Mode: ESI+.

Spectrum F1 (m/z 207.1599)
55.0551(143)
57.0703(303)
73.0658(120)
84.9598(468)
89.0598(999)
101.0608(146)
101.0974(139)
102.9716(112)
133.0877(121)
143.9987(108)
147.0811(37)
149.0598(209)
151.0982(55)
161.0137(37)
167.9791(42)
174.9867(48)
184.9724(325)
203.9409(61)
Fragments: 101.0608 C5H9O2+, 89.0598 C4H9O2+, 57.0703 C4H9+, 55.0551 C4H7+. Likely Triethylene glycol monobutyl ether, CCCCOCCOCCOCCO (C10H22O4, [M+H]+). Class: Organooxygen compounds. Estimated probability 0.84. Retention time: 166 s.
Structure candidates for C10H22O4 [M+H]+, most likely first: Triethylene glycol monobutyl ether, CCCCOCCOCCOCCO 0.84; none of these 0.16

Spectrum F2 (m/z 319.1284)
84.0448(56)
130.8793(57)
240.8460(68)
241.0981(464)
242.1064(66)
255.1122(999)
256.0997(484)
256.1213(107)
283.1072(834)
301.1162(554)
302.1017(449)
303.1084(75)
Fragment formulas: 302.1017 C16H16NO5+, 283.1072 C16H15N2O3+, 255.1122 C15H15N2O2+, 241.0981 C14H13N2O2+. Likely formula C16H18N2O5 ([M+H]+, ion C16H19N2O5+). Estimated probability 0.88. Retention time: 168 s.
Structure candidates for C16H18N2O5 [M+H]+, most likely first: C=CC1=C(C)C(=O)NC1=CC1(O)NC(=O)C(CCC(=O)O)=C1C 0.16; C=CC1=C(C)C(=O)NC1(O)C=C1NC(=O)C(CCC(=O)O)=C1C 0.15; C=CC1=C(C)C(O)(C=C2NC(=O)C(CCC(=O)O)=C2C)NC1=O 0.12; C=CC1=C(C)C(=CC2(O)NC(=O)C(CCC(=O)O)=C2C)NC1=O 0.12; none of these 0.45

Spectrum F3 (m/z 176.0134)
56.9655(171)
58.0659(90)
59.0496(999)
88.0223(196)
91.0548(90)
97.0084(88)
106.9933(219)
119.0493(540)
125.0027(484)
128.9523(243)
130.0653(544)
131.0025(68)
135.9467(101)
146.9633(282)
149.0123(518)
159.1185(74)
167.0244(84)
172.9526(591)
Unknown. Retention time: 169 s.

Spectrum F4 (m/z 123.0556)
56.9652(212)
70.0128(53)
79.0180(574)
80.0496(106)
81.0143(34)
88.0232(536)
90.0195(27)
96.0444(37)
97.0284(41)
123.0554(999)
Fragments: 96.0444 C5H6NO+, 80.0496 C5H6N+, 79.0180 C5H3O+. Likely formula C6H6N2O ([M+H]+, ion C6H7N2O+). Retention time: 170 s.

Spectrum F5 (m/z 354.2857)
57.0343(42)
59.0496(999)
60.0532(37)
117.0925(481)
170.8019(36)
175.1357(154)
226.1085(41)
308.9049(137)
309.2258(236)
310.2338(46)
Best ion formula, uncertain: C17H40NO6+. This spectrum alone may not be enough to confirm it. Estimated probability 0.65. Retention time: 174 s.
Structure candidates for C17H36O6 [M+NH4]+, most likely first: CCOCC(C)OCC(C)OCC(C)OCC(C)OCC(C)O 0.12; CCOC(C)COC(C)COC(C)COC(C)COC(C)CO 0.08; none of these 0.80

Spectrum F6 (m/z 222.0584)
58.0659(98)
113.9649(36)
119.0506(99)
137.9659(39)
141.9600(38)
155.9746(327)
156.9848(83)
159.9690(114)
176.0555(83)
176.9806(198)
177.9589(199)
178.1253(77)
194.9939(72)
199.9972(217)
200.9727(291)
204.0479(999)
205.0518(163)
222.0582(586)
Fragments: 204.0479 C11H10NOS+, 58.0659 C3H8N+. Likely formula C11H11NO2S ([M+H]+, ion C11H12NO2S+). Retention time: 178 s.

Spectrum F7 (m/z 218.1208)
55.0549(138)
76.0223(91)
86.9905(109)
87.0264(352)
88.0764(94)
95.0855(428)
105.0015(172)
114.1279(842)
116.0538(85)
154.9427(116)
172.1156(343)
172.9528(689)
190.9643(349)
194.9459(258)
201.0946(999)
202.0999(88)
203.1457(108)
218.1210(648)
Tentatively 2-hexyl-1,3-thiazolidine-4-carboxylic acid, CCCCCCC1NC(C(=O)O)CS1 (C10H19NO2S, [M+H]+). Class: Carboxylic acids and derivatives. Estimated probability 0.56. Retention time: 179 s.
Structure candidates for C10H19NO2S [M+H]+, most likely first: 2-hexyl-1,3-thiazolidine-4-carboxylic acid, CCCCCCC1NC(C(=O)O)CS1 0.56; 2-methyl-2-pentyl-1,3-thiazolidine-4-carboxylic acid, CCCCCC1(C)NC(C(=O)O)CS1 0.04; none of these 0.40

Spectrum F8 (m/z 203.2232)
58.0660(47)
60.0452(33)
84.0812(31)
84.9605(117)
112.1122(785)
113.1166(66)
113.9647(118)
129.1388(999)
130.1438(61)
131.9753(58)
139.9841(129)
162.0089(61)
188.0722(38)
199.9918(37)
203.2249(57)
Main product ions: 129.1388 C7H17N2+, 58.0660 C3H8N+. C10H26N4, seen as [M+H]+; assigned to Spermine, NCCCNCCCCNCCCN. Much of the strong signal is not assigned to this ion. Retention time: 181 s.

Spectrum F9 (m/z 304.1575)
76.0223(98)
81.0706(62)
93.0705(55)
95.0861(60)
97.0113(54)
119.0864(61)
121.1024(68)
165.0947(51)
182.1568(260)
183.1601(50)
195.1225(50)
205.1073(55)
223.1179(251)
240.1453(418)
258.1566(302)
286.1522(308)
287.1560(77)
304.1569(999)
Best ion formula, uncertain: C14H26NO4S+. This scan alone may not settle the call. Much of the strong signal is not assigned to this ion. Retention time: 185 s.

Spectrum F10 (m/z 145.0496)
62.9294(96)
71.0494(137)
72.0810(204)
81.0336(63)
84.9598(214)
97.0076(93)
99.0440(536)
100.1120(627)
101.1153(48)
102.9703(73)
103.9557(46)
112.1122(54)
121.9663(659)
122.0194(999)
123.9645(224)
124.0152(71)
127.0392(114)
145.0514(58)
Ion formula C6H9O4+; adduct and structure open. Much of the strong signal is not assigned to this ion. Retention time: 193 s.

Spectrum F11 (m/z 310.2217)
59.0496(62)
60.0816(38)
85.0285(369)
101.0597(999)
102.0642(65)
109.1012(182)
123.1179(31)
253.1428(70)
Formula candidates: C14H32NO6+, score 0.70. Low-mass fragments fit 109.1012 C8H13+, 85.0285 C4H5O2+, 59.0496 C3H7O+. Possible markers: 85.0285 (the acylcarnitine marker). Retention time: 194 s.

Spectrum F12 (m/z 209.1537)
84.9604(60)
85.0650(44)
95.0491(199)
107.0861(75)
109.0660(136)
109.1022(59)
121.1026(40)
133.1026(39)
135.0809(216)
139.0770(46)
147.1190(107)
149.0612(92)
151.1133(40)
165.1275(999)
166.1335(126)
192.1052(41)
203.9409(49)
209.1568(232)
Best ion formula, uncertain: C13H21O2+. This spectrum alone may not be enough to confirm it. Estimated probability 0.79. Retention time: 195 s.

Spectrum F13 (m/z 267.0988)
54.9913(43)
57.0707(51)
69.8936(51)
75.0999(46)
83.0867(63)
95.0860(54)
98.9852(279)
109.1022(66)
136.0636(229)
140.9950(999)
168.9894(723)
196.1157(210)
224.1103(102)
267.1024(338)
Likely formula C12H20O4 ([M+K]+, ion C12H20KO4+). This ion alone may not settle the call. Estimated probability 0.81. Retention time: 205 s.

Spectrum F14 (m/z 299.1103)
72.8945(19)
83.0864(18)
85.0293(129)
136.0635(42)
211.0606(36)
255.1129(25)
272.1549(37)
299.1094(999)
Likely Triethyl citrate, CCOC(=O)CC(O)(CC(=O)OCC)C(=O)OCC (C12H20O7, [M+Na]+). Class: Carboxylic acids and derivatives. This ion alone may not settle the call. Estimated probability 0.87. Retention time: 210 s.

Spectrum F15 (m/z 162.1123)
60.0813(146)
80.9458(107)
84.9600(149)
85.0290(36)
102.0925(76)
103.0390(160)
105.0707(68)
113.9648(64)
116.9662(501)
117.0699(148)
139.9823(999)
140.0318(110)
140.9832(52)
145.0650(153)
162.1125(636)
Ion formula C7H16NO3+; adduct and structure open. Much of the strong signal is not assigned to this ion. Retention time: 213 s.

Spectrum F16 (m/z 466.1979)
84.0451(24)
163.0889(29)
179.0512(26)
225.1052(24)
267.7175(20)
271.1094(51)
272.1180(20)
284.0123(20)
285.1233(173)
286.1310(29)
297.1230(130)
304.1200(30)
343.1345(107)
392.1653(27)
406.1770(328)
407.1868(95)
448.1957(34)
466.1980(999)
Likely formula C25H27N3O6 ([M+H]+, ion C25H28N3O6+). Class: Tetrapyrroles and derivatives. Estimated probability 0.88. Retention time: 217 s.
Structure candidates for C25H27N3O6 [M+H]+, most likely first: Uroerythrin, C=CC1=C(C)C(=O)N=C1C=c1[nH]c(=Cc2[nH]c(O)c(C)c2CCC(=O)O)c(CCC(=O)O)c1C 0.33; C=CC1=C(C)C(=Cc2[nH]c(C=C3NC(=O)C(C)=C3CCC(=O)O)c(CCC(=O)O)c2C)NC1=O 0.31; none of these 0.36

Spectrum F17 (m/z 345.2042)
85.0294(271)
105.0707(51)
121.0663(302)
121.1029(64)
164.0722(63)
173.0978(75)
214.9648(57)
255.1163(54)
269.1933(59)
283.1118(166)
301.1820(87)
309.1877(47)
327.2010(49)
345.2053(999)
Ion formula C21H29O4+; adduct and structure open. This scan alone may not settle the call. Retention time: 222 s.

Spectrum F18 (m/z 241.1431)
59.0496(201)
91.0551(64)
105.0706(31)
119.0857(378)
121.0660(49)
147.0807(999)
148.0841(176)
Main product ions: 147.0807 C10H11O+, 119.0857 C9H11+. Best ion formula, uncertain: C13H21O4+. Estimated probability 0.68. Retention time: 225 s.

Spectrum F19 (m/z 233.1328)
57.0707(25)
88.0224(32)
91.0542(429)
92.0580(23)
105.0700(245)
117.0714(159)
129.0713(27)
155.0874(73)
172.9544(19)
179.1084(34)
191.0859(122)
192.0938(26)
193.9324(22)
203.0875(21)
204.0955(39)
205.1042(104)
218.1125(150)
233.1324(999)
Neutral losses: C3H6 to 191.0859. Low-mass fragments fit 57.0707 C4H9+. Retention time: 227 s.

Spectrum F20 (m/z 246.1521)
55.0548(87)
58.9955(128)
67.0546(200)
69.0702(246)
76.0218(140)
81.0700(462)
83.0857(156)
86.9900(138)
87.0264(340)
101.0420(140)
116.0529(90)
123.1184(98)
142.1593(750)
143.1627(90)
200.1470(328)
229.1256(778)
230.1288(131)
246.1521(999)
Main product ions: 229.1256 C12H21O2S+, 142.1593 C9H20N+. Likely 2-octyl-1,3-thiazolidine-4-carboxylic acid, CCCCCCCCC1NC(C(=O)O)CS1 (C12H23NO2S, [M+H]+). Class: Carboxylic acids and derivatives. Estimated probability 0.70. Retention time: 230 s.
Structure candidates for C12H23NO2S [M+H]+, most likely first: 2-octyl-1,3-thiazolidine-4-carboxylic acid, CCCCCCCCC1NC(C(=O)O)CS1 0.70; none of these 0.30

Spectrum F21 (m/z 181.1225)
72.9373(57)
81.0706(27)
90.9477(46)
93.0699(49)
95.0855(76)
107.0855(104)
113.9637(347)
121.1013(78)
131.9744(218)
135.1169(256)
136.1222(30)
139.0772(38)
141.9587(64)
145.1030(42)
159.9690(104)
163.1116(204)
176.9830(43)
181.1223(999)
Ion formula C11H17O2+; adduct and structure open. Retention time: 233 s.

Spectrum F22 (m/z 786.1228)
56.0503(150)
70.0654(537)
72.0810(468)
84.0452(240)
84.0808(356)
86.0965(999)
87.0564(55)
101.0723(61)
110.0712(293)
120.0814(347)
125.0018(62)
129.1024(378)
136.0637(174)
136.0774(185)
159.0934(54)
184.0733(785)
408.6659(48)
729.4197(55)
Low-mass fragments fit 120.0814 C8H10N+, 87.0564 C3H7N2O+, 86.0965 C5H12N+, 84.0808 C5H10N+, 84.0452 C4H6NO+, 72.0810 C4H10N+, 70.0654 C4H8N+, 56.0503 C3H6N+. Possible markers: 120.0814 (phenylalanine immonium), 84.0808 (lysine or pipecolate immonium), 84.0452 (glutamate or glutamine fragment). Retention time: 234 s.

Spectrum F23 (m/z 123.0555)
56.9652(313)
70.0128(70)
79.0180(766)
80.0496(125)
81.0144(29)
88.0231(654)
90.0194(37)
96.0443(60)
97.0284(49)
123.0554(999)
Main product ions: 96.0443 C5H6NO+, 80.0496 C5H6N+, 79.0180 C5H3O+. Likely formula C6H6N2O ([M+H]+, ion C6H7N2O+). Retention time: 234 s.

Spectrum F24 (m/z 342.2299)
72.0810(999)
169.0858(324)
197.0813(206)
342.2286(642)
Formula candidates: C18H32NO5+, score 0.28. Low-mass fragments fit 72.0810 C4H10N+. Retention time: 235 s.

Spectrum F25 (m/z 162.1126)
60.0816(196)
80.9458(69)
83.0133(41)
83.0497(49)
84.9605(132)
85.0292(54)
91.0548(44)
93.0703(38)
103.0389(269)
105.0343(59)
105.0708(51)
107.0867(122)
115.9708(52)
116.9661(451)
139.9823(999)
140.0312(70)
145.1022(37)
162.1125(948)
Assigned ions: 103.0389 C4H7O3+, 60.0816 C3H10N+. Ion formula C7H16NO3+; adduct and structure open. Much of the strong signal is not assigned to this ion. Retention time: 238 s.

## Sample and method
Source: Mus musculus
Acquired on: Q-Exactive
Preparation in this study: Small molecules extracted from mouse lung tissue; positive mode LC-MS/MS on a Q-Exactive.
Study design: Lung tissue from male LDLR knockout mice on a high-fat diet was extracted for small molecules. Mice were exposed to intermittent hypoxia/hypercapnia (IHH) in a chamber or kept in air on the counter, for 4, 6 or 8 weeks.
Setting: On counter
Time: 6 weeks
Material: lung tissue
Method: positive mode LC-MS/MS, Q-Exactive
Treatment: air control
Latitude and longitude as deposited: 32.84 N, 117.26 W
Genotype: LDLR knockout
Medium: high-fat diet
Project: Mouse Lung Tissue Extract
Keywords: Mouse, Lung
